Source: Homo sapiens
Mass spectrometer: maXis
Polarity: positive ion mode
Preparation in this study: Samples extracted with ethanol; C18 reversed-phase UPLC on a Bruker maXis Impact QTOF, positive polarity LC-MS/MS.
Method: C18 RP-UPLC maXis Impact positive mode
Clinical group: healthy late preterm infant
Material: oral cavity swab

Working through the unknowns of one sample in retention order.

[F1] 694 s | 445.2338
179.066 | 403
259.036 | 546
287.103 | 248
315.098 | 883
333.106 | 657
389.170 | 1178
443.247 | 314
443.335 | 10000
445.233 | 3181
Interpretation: Tentative composition C20H39NaO7P+. Much of the strong signal is not assigned to this ion.

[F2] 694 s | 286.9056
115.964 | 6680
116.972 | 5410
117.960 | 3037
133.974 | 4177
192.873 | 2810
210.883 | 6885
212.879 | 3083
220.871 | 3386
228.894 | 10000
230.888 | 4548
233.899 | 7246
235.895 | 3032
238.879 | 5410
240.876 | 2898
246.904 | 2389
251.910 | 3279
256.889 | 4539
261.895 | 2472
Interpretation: Reads as inorganic or metal-containing ion.

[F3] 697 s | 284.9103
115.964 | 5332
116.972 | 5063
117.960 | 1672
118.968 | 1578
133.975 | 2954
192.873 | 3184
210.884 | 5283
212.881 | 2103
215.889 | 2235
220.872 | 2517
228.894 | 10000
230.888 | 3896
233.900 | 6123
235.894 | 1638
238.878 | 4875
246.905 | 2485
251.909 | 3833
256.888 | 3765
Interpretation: Reads as inorganic or metal-containing ion.

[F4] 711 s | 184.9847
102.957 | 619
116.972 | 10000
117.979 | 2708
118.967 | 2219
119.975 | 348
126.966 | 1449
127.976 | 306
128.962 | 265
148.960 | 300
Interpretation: Reads as inorganic or metal-containing ion.

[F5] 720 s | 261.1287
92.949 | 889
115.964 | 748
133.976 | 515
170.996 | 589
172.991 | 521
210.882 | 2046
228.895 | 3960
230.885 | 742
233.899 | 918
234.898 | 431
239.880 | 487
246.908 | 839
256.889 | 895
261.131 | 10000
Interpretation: Reads as inorganic or metal-containing ion.

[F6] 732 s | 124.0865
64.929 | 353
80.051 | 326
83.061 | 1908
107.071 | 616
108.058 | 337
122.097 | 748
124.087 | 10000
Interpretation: The ion is C6H10N3+.

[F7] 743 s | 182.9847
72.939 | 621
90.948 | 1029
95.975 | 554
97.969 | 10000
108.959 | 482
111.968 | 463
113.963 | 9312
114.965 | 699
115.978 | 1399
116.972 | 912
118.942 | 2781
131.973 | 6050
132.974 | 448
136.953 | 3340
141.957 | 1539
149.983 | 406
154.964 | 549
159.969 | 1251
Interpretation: Reads as inorganic or metal-containing ion.
